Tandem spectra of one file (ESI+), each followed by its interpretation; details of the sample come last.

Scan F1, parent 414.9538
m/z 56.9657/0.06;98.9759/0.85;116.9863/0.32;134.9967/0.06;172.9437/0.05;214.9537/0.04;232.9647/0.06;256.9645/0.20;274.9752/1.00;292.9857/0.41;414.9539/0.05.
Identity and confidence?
Reads as inorganic or metal-containing ion. (p = 0.80). CE 27.5.

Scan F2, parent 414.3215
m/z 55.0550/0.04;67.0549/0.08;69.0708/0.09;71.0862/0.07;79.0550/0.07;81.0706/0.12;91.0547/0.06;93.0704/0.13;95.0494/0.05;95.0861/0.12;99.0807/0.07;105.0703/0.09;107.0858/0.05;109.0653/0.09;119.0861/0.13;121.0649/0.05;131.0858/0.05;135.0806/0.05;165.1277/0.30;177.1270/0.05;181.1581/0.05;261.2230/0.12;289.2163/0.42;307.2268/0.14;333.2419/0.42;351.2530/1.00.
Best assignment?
Ion C23H44NO5+, likely [M+NH4]+ of C23H40O5; structure open. (p = 0.82). CE 27.5.
Peak assignments: 55.0550 C4H7+; 67.0549 C5H7+; 69.0708 C5H9+; 71.0862 C5H11+; 79.0550 C6H7+; 81.0706 C6H9+; 91.0547 C7H7+; 93.0704 C7H9+; 95.0494 C6H7O+; 95.0861 C7H11+; 99.0807 C6H11O+; 105.0703 C8H9+; 107.0858 C8H11+; 109.0653 C7H9O+; 119.0861 C9H11+; 121.0649 C8H9O+; 131.0858 C10H11+; 135.0806 C9H11O+; 165.1277 C11H17O+; 177.1270 C12H17O+; 351.2530 C21H35O4+

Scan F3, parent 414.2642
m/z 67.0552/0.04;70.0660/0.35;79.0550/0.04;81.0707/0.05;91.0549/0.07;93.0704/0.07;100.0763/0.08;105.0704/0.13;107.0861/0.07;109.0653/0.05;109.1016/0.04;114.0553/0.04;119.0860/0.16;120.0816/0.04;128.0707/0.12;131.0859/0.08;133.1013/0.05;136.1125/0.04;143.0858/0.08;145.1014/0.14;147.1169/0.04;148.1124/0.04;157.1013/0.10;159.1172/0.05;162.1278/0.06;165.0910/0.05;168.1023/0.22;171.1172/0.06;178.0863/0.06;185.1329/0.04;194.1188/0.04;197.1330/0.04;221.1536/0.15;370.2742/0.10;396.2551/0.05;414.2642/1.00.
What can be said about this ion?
Ion C25H36NO4+, likely [M+H]+ of C25H35NO4; structure open. (p = 0.75). CE 27.5.
Peak assignments: 67.0552 C5H7+; 70.0660 C4H8N+; 79.0550 C6H7+; 81.0707 C6H9+; 91.0549 C7H7+; 93.0704 C7H9+; 100.0763 C5H10NO+; 105.0704 C8H9+; 107.0861 C8H11+; 109.0653 C7H9O+; 109.1016 C8H13+; 114.0553 C5H8NO2+; 119.0860 C9H11+; 120.0816 C8H10N+; 128.0707 C6H10NO2+; 131.0859 C10H11+; 133.1013 C10H13+; 136.1125 C9H14N+; 143.0858 C11H11+; 145.1014 C11H13+; 147.1169 C11H15+; 148.1124 C10H14N+; 157.1013 C12H13+; 159.1172 C12H15+; 162.1278 C11H16N+; 165.0910 C10H13O2+; 168.1023 C9H14NO2+; 171.1172 C13H15+; 178.0863 C10H12NO2+; 185.1329 C14H17+; 194.1188 C11H16NO2+; 197.1330 C15H17+; 221.1536 C14H21O2+; 370.2742 C24H36NO2+; 396.2551 C25H34NO3+; 414.2642 precursor

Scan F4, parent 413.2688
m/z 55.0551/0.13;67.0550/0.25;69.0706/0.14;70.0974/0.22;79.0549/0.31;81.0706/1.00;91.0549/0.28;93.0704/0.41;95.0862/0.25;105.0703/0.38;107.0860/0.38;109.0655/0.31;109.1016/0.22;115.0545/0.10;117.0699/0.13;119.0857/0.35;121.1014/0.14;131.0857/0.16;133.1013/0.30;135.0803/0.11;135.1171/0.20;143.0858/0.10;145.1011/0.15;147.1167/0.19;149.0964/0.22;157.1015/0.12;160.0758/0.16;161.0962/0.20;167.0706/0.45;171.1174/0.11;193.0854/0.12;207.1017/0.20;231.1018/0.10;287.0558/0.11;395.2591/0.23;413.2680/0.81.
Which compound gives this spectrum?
Ion C24H38NaO4+, likely [M+Na]+ of C24H38O4; structure open. (p = 0.81). CE 27.5.
Ranked candidates for C24H38O4 [M+Na]+: 12alpha-hydroxy-3-oxo-5beta-cholan-24-oate, CC(CCC(=O)O)C1CCC2C3CCC4CC(=O)CCC4(C)C3CC(O)C12C 0.09; 3a,7k-chenodeoxy-cholic-acid, CC(CCC(=O)O)C1CCC2C3C(=O)CC4CC(O)CCC4(C)C3CCC12C 0.05; not listed 0.86
Peak assignments: 55.0551 C4H7+; 67.0550 C5H7+; 69.0706 C5H9+; 79.0549 C6H7+; 81.0706 C6H9+; 91.0549 C7H7+; 93.0704 C7H9+; 95.0862 C7H11+; 105.0703 C8H9+; 107.0860 C8H11+; 109.0655 C7H9O+; 109.1016 C8H13+; 115.0545 C9H7+; 117.0699 C9H9+; 119.0857 C9H11+; 121.1014 C9H13+; 131.0857 C10H11+; 133.1013 C10H13+; 135.0803 C9H11O+; 135.1171 C10H15+; 143.0858 C11H11+; 145.1011 C11H13+; 147.1167 C11H15+; 149.0964 C10H13O+; 157.1015 C12H13+; 161.0962 C11H13O+; 167.0706 C9H11O3+; 171.1174 C13H15+; 207.1017 C12H15O3+; 231.1018 C14H15O3+; 413.2680 precursor

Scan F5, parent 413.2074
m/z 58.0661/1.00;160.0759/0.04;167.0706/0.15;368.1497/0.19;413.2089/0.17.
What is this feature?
Best ion formula, uncertain: C23H29N2O5+. (p = 0.79). CE 27.5.
Peak assignments: 58.0661 C3H8N+; 160.0759 C10H10NO+; 167.0706 C9H11O3+; 368.1497 C21H22NO5+; 413.2089 precursor

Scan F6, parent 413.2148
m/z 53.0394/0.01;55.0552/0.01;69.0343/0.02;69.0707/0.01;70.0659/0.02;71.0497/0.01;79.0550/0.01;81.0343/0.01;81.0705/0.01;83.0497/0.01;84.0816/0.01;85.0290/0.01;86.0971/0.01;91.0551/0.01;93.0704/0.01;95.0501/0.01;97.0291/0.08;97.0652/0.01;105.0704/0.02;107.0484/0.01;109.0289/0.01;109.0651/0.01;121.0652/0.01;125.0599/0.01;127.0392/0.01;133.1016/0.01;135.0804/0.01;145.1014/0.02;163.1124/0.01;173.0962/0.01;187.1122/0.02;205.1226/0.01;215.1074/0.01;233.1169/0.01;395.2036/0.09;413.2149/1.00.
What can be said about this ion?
Small ions: 163.1124 C11H15O+, 145.1014 C11H13+, 135.0804 C9H11O+, 133.1016 C10H13+, 127.0392 C6H7O3+, 125.0599 C7H9O2+, 121.0652 C8H9O+, 109.0651 C7H9O+, 109.0289 C6H5O2+, 105.0704 C8H9+, 97.0652 C6H9O+, 97.0291 C5H5O2+, 93.0704 C7H9+, 86.0971 C5H12N+, 85.0290 C4H5O2+, 83.0497 C5H7O+, 81.0705 C6H9+, 81.0343 C5H5O+, 79.0550 C6H7+, 71.0497 C4H7O+. CE 27.5.

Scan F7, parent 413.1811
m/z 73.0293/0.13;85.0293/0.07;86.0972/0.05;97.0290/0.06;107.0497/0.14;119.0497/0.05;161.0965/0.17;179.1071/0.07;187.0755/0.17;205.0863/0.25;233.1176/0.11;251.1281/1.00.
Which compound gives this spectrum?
Ion C20H29O9+, likely [M+H]+ of C20H28O9; structure open. (p = 0.81). CE 27.5.
Peak assignments: 73.0293 C3H5O2+; 85.0293 C4H5O2+; 97.0290 C5H5O2+; 107.0497 C7H7O+; 119.0497 C8H7O+; 161.0965 C11H13O+; 179.1071 C11H15O2+; 187.0755 C12H11O2+; 205.0863 C12H13O3+; 233.1176 C14H17O3+; 251.1281 C14H19O4+

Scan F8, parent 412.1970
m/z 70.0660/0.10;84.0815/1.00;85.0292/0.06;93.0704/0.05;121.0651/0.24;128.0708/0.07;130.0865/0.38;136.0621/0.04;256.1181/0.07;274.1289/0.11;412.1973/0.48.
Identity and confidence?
Best ion formula, uncertain: C20H30NO8+. (p = 0.59). CE 27.5.
Peak assignments: 70.0660 C4H8N+; 84.0815 C5H10N+; 85.0292 C4H5O2+; 93.0704 C7H9+; 121.0651 C8H9O+; 128.0708 C6H10NO2+; 130.0865 C6H12NO2+; 256.1181 C12H18NO5+; 274.1289 C12H20NO6+; 412.1973 precursor

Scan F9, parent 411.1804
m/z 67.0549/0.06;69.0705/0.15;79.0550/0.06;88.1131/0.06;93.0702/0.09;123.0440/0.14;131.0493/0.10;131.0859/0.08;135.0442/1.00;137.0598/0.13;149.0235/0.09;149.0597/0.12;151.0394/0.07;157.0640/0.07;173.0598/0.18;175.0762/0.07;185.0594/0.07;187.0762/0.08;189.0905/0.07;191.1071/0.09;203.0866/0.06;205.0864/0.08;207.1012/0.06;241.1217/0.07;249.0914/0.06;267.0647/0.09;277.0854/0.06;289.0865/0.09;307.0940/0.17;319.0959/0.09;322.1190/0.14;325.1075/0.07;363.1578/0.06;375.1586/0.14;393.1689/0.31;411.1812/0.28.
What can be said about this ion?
Ion C24H27O6+, likely [M+H]+ of C24H26O6; structure open. (p = 0.81). CE 27.5.
Peak assignments: 67.0549 C5H7+; 69.0705 C5H9+; 79.0550 C6H7+; 93.0702 C7H9+; 123.0440 C7H7O2+; 131.0493 C9H7O+; 131.0859 C10H11+; 135.0442 C8H7O2+; 137.0598 C8H9O2+; 149.0235 C8H5O3+; 149.0597 C9H9O2+; 151.0394 C8H7O3+; 173.0598 C11H9O2+; 175.0762 C11H11O2+; 185.0594 C12H9O2+; 187.0762 C12H11O2+; 191.1071 C12H15O2+; 203.0866 C16H11+; 205.0864 C12H13O3+; 207.1012 C12H15O3+; 249.0914 C17H13O2+; 325.1075 C19H17O5+; 411.1812 precursor

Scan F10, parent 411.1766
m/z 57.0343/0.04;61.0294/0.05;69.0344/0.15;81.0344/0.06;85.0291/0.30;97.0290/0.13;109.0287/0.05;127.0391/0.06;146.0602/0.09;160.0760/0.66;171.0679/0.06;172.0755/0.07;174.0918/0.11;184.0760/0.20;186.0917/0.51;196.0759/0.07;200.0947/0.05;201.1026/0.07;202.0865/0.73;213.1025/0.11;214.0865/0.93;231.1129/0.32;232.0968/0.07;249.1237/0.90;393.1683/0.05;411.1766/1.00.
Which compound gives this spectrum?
Losses from the precursor: C6H10O5 to 249.1237, C6H12O6 to 231.1129. Formula candidates: C19H27N2O8+ (score 0.85, explains 93%). The first would be C19H26N2O8 as [M+H]+. Assuming C19H27N2O8+: peaks explained: 249.1237 C13H17N2O3+, 232.0968 C13H14NO3+, 231.1129 C13H15N2O2+, 214.0865 C13H12NO2+, 213.1025 C13H13N2O+, 202.0865 C12H12NO2+, 201.1026 C12H13N2O+, 196.0759 C13H10NO+, 186.0917 C12H12NO+, 184.0760 C12H10NO+, 174.0918 C11H12NO+, 172.0755 C11H10NO+, 160.0760 C10H10NO+, 146.0602 C9H8NO+, 127.0391 C6H7O3+, 109.0287 C6H5O2+, 97.0290 C5H5O2+, 85.0291 C4H5O2+, 81.0344 C5H5O+, 69.0344 C4H5O+, 61.0294 C2H5O2+, 57.0343 C3H5O+. CE 27.5.

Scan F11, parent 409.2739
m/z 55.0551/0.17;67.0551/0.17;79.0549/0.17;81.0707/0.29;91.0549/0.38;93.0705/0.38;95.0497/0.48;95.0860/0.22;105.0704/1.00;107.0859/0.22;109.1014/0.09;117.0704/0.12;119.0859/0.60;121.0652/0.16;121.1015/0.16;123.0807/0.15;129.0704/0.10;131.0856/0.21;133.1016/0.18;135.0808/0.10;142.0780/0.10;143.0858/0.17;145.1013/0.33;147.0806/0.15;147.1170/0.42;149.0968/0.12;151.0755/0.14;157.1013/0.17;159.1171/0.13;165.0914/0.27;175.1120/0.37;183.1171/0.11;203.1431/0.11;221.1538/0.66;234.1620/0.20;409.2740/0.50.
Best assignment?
Ion C27H37O3+, likely [M+H]+ of C27H36O3; structure open. (p = 0.81). CE 27.5.
Ranked candidates for C27H36O3 [M+H]+: Apo-10'-violaxanthal, CC(C=CC=O)=CC=CC=C(C)C=CC=C(C)C=CC12OC1(C)CC(O)CC2(C)C 0.23; CC(C=CC=O)=CC=CC=C(C)C=CC=C(C)C1C=C2C(C)(C)CC(O)CC2(C)O1 (in silico) 0.05; CC(=O)CCCC(C)(C)C(=O)C=CC(C)=CC=CC(C)=CC=CC=C(C)C=CC=O 0.03; not listed 0.69
Peak assignments: 55.0551 C4H7+; 67.0551 C5H7+; 79.0549 C6H7+; 81.0707 C6H9+; 91.0549 C7H7+; 93.0705 C7H9+; 95.0497 C6H7O+; 95.0860 C7H11+; 105.0704 C8H9+; 107.0859 C8H11+; 109.1014 C8H13+; 117.0704 C9H9+; 119.0859 C9H11+; 121.0652 C8H9O+; 121.1015 C9H13+; 123.0807 C8H11O+; 129.0704 C10H9+; 131.0856 C10H11+; 133.1016 C10H13+; 135.0808 C9H11O+; 142.0780 C11H10+•; 143.0858 C11H11+; 145.1013 C11H13+; 147.0806 C10H11O+; 147.1170 C11H15+; 149.0968 C10H13O+; 151.0755 C9H11O2+; 157.1013 C12H13+; 159.1171 C12H15+; 165.0914 C10H13O2+; 175.1120 C12H15O+; 183.1171 C14H15+; 203.1431 C14H19O+; 221.1538 C14H21O2+; 234.1620 C15H22O2+•; 409.2740 precursor

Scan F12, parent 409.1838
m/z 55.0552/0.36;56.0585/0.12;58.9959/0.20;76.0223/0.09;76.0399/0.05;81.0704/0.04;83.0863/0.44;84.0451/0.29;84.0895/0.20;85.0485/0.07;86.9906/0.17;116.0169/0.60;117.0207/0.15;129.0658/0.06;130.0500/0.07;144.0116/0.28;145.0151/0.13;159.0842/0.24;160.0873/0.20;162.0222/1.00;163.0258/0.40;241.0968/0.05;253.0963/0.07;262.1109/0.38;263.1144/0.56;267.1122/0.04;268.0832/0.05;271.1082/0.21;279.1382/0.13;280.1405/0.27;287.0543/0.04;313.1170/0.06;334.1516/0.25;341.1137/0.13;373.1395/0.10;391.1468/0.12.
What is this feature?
Losses from the precursor: C2H5NO2 to 334.1516, C5H7NO3 to 280.1405. Small ions: 160.0873 C9H10N3+, 130.0500 C5H8NO3+, 129.0658 C5H9N2O2+, 84.0451 C4H6NO+, 83.0863 C6H11+, 76.0399 C2H6NO2+. CE 27.5.

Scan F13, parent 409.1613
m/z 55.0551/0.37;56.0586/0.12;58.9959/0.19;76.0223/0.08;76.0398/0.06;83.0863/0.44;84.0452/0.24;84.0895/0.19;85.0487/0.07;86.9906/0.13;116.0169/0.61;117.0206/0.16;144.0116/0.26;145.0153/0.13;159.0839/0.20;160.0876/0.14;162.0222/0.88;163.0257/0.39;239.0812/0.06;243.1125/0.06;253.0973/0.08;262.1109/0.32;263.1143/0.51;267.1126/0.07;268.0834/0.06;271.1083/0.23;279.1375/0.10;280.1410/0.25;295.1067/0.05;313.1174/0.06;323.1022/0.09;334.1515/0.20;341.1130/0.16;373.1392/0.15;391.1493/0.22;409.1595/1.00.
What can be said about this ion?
Small ions: 160.0876 C9H10N3+, 84.0452 C4H6NO+, 83.0863 C6H11+, 76.0398 C2H6NO2+. CE 27.5.

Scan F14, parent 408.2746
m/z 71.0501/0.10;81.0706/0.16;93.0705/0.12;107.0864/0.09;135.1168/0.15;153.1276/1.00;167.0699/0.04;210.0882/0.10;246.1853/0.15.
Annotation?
Ion C23H38NO5+, likely [M+NH4]+ of C23H34O5; structure open. (p = 0.85). CE 27.5.
Peak assignments: 71.0501 C4H7O+; 81.0706 C6H9+; 93.0705 C7H9+; 107.0864 C8H11+; 135.1168 C10H15+; 153.1276 C10H17O+; 167.0699 C9H11O3+; 246.1853 C16H24NO+

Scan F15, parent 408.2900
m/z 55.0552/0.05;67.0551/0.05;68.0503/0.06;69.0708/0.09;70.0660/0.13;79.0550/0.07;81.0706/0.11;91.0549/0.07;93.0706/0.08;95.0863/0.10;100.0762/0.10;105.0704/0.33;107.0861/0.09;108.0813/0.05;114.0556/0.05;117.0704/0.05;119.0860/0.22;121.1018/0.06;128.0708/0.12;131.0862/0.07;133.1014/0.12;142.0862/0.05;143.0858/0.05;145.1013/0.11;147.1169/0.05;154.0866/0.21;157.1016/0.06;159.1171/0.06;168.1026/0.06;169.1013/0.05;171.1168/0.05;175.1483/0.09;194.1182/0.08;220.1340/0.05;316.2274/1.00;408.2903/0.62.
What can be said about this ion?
Ion C27H38NO2+, likely [M+H]+ of C27H37NO2; structure open. (p = 0.71). CE 27.5.
Peak assignments: 55.0552 C4H7+; 67.0551 C5H7+; 68.0503 C4H6N+; 69.0708 C5H9+; 70.0660 C4H8N+; 79.0550 C6H7+; 81.0706 C6H9+; 91.0549 C7H7+; 93.0706 C7H9+; 95.0863 C7H11+; 100.0762 C5H10NO+; 105.0704 C8H9+; 107.0861 C8H11+; 108.0813 C7H10N+; 114.0556 C5H8NO2+; 117.0704 C9H9+; 119.0860 C9H11+; 121.1018 C9H13+; 128.0708 C6H10NO2+; 131.0862 C10H11+; 133.1014 C10H13+; 142.0862 C7H12NO2+; 143.0858 C11H11+; 145.1013 C11H13+; 147.1169 C11H15+; 154.0866 C8H12NO2+; 157.1016 C12H13+; 159.1171 C12H15+; 168.1026 C9H14NO2+; 169.1013 C13H13+; 171.1168 C13H15+; 175.1483 C13H19+; 194.1182 C11H16NO2+; 220.1340 C13H18NO2+; 316.2274 C20H30NO2+; 408.2903 precursor

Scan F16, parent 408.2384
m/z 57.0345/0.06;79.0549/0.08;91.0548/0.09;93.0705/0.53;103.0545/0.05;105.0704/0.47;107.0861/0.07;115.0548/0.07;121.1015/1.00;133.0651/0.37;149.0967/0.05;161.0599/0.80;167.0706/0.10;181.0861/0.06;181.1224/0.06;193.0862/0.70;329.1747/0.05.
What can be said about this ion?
Best ion formula, uncertain: C22H34NO6+. (p = 0.87). CE 27.5.
Peak assignments: 57.0345 C3H5O+; 79.0549 C6H7+; 91.0548 C7H7+; 93.0705 C7H9+; 103.0545 C8H7+; 105.0704 C8H9+; 107.0861 C8H11+; 115.0548 C9H7+; 121.1015 C9H13+; 133.0651 C9H9O+; 149.0967 C10H13O+; 161.0599 C10H9O2+; 167.0706 C9H11O3+; 181.0861 C10H13O3+; 181.1224 C11H17O2+; 193.0862 C11H13O3+; 329.1747 C20H25O4+

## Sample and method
Organism listed for the study: Zanthoxylum armatum
Acquired on: Q Exactive
Dataset: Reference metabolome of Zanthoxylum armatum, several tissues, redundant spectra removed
